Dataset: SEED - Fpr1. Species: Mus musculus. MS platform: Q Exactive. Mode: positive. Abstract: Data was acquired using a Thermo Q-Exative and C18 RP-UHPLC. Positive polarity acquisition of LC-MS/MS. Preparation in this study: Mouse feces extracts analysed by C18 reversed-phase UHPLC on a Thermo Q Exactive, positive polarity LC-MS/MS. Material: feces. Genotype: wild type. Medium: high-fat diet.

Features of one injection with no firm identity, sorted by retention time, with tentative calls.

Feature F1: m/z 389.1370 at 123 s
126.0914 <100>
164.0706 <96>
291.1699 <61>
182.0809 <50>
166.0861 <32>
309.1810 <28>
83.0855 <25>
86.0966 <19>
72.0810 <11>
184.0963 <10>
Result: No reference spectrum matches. Tentative formulas, best first: C16H25N2O7S+ (84% of fragment height). If right, neutral C16H24N2O7S, [M+H]+. Under C16H25N2O7S+: main product ions: 309.1810 C16H25N2O4+, 291.1699 C16H23N2O3+, 184.0963 C9H14NO3+, 182.0809 C9H12NO3+, 166.0861 C9H12NO2+, 164.0706 C9H10NO2+, 126.0914 C7H12NO+, 86.0966 C5H12N+, 83.0855 C6H11+, 72.0810 C4H10N+. Losses from the precursor: SO3 to 309.1810.

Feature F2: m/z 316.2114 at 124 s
102.0913 <100> C5H12NO+
316.2115 <47> C16H30NO5+ (precursor)
123.1167 <20> C9H15+ (loss of C7H15NO5)
149.0596 <6> C9H9O2+ (loss of C7H21NO3)
62.0603 <6> C2H8NO+
81.0699 <5> C6H9+
86.0963 <4> C5H12N+
128.1071 <4> C7H14NO+ (loss of C9H16O4)
Result: Ion C16H30NO5+, likely [M+H]+ of C16H29NO5; structure open. Likely class: Fatty Acyls. Estimated probability 0.89.
Possible structures for C16H29NO5 [M+H]+ (probability): COC(=O)CCC(=O)OCCN1C(C)(C)CC(O)CC1(C)C 11%; CC1(C)CC(OC(=O)CCCC(=O)O)CC(C)(C)N1CCO (in silico) 3%; COC(=O)CCC(=O)OC1CC(C)(C)N(CCO)C(C)(C)C1 (in silico) 3%; something else 83%

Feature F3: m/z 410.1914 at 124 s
136.0756 <100> C8H10NO+
265.1180 <41> C13H17N2O4+ (loss of C6H11NO3)
293.1133 <25> C14H17N2O5+ (loss of C5H11NO2)
229.1185 <19> C10H17N2O4+ (loss of C9H11NO3)
202.0861 <17> C12H12NO2+
102.0549 <8> C4H8NO2+
72.0811 <8> C4H10N+
183.1122 <8> C9H15N2O2+
84.0444 <5> C4H6NO+
86.0967 <4> C5H12N+
Result: Tentatively Glu-Tyr-Val, CC(C)C(NC(=O)C(Cc1ccc(O)cc1)NC(=O)C(N)CCC(=O)O)C(=O)O or a related isomer (C19H27N3O7, [M+H]+). Estimated probability 0.51.
Possible structures for C19H27N3O7 [M+H]+ (probability): Tyr-Glu-Val, CC(C)C(NC(=O)C(CCC(=O)O)NC(=O)C(N)Cc1ccc(O)cc1)C(=O)O 14%; Glu-Tyr-Val, CC(C)C(NC(=O)C(Cc1ccc(O)cc1)NC(=O)C(N)CCC(=O)O)C(=O)O 5%; something else 81%

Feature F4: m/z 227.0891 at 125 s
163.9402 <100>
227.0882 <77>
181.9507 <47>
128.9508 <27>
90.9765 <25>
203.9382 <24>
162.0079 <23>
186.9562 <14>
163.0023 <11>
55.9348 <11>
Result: Reads as inorganic or metal-containing ion. A better scan would help confirm this. Estimated probability 0.78.

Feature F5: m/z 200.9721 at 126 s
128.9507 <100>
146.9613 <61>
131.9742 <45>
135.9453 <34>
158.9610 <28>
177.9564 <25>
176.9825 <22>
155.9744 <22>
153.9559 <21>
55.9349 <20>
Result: Reads as iron adduct ion (FeC5H7NO4+). Estimated probability 0.97.

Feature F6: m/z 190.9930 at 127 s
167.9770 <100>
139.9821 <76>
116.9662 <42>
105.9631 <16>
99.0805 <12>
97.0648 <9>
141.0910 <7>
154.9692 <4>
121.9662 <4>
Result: Reads as inorganic or metal-containing ion. Estimated probability 0.80.

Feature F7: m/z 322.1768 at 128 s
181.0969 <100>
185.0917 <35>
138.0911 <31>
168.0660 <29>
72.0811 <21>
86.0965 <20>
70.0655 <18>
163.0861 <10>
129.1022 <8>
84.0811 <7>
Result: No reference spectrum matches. Tentative formulas, best first: C16H24N3O4+ (87% of fragment height). By mass alone: 168.0660 C8H10NO3+, 129.1022 C6H13N2O+, 86.0965 C5H12N+, 84.0811 C5H10N+, 72.0811 C4H10N+, 70.0655 C4H8N+. Often a marker: 86.0965 (leucine or isoleucine immonium), 70.0655 (proline immonium); isomers are possible.

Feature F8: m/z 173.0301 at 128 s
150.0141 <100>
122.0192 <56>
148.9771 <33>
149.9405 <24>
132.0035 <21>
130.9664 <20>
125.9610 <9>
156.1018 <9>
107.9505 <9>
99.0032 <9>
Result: Reads as inorganic or metal-containing ion. Estimated probability 0.80.

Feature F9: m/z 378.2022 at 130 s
70.0654 <100> C4H8N+
215.1392 <96> C10H19N2O3+ (loss of C9H9NO2)
136.0757 <27> C8H10NO+
233.1280 <16> C13H17N2O2+ (loss of C6H11NO3)
378.2008 <9> C19H28N3O5+ (precursor)
86.0964 <7> C5H12N+
84.0801 <5> C5H10N+
261.1225 <5> C14H17N2O3+ (loss of C5H11NO2)
310.2849 <4>
171.1178 <4>
Result: Tentatively Tyr-Pro-Val, CC(C)C(NC(=O)C1CCCN1C(=O)C(N)Cc1ccc(O)cc1)C(=O)O or a related isomer (C19H27N3O5, [M+H]+). Estimated probability 0.70.
Possible structures for C19H27N3O5 [M+H]+ (probability): Tyr-Pro-Val, CC(C)C(NC(=O)C1CCCN1C(=O)C(N)Cc1ccc(O)cc1)C(=O)O 70%; something else 30%

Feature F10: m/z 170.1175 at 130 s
138.0912 <100> C8H12NO+ (loss of CH4O)
88.9526 <75>
170.1176 <64> C9H16NO2+ (precursor)
89.0710 <50>
95.0856 <47> C7H11+ (loss of C2H5NO2)
110.0601 <47> C6H8NO+ (loss of C3H8O)
140.1069 <38> C8H14NO+ (loss of CH2O)
110.0962 <36> C7H12N+ (loss of C2H4O2)
148.0186 <33>
72.0445 <31> C3H6NO+ (loss of C6H10O)
Result: Tentative composition C9H16NO2+. Estimated probability 0.77.

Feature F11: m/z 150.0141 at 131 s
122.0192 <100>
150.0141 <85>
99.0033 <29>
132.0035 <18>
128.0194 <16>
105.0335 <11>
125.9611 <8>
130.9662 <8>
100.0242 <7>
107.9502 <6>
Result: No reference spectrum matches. Formula: undetermined. Losses from the precursor: H2O to 132.0035, CO to 122.0192.

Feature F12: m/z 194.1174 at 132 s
194.1174 <100> C11H16NO2+ (precursor)
135.0439 <51> C8H7O2+ (loss of C3H9N)
58.0655 <16> C3H8N+ (loss of C8H8O2)
170.9731 <2>
136.0471 <2>
Result: Tentatively (4-carboxyphenyl)methyl-trimethylazanium, C[N+](C)(C)Cc1ccc(C(=O)O)cc1 (C11H16NO2, [M]+). Estimated probability 0.58.
Possible structures for C11H16NO2 [M]+ (probability): (4-carboxyphenyl)methyl-trimethylazanium, C[N+](C)(C)Cc1ccc(C(=O)O)cc1 58%; (3-carboxyphenyl)methyl-trimethylazanium, C[N+](C)(C)Cc1cccc(C(=O)O)c1 6%; something else 36%

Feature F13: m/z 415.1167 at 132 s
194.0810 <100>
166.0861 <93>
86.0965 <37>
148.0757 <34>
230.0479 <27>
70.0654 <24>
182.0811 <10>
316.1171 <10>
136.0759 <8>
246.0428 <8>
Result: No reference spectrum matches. Tentative formulas, best first: C17H23N2O8S+ (81% of fragment height). If right, neutral C17H22N2O8S, [M+H]+. Under C17H23N2O8S+: assigned ions: 316.1171 C17H18NO5+, 246.0428 C9H12NO5S+, 230.0479 C9H12NO4S+, 194.0810 C10H12NO3+, 182.0811 C9H12NO3+, 166.0861 C9H12NO2+, 148.0757 C9H10NO+, 136.0759 C8H10NO+, 86.0965 C5H12N+, 70.0654 C4H8N+.

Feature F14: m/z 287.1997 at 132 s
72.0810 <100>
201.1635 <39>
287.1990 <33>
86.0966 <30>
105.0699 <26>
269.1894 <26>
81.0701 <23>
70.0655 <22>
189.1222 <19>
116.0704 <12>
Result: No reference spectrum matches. Formula: undetermined. Losses from the precursor: H2O to 269.1894. By mass alone: 105.0699 C8H9+, 86.0966 C5H12N+, 81.0701 C6H9+, 72.0810 C4H10N+, 70.0655 C4H8N+. Often a marker: 86.0966 (leucine or isoleucine immonium), 70.0655 (proline immonium); isomers are possible.

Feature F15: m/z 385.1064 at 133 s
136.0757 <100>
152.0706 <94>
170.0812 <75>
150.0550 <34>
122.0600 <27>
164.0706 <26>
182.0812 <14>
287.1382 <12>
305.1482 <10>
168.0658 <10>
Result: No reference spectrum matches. Tentative formulas, best first: C16H21N2O7S+ (91% of fragment height). If right, neutral C16H20N2O7S, [M+H]+. Under C16H21N2O7S+: assigned ions: 305.1482 C16H21N2O4+, 287.1382 C16H19N2O3+, 182.0812 C9H12NO3+, 170.0812 C8H12NO3+, 168.0658 C8H10NO3+, 164.0706 C9H10NO2+, 152.0706 C8H10NO2+, 150.0550 C8H8NO2+, 136.0757 C8H10NO+, 122.0600 C7H8NO+.
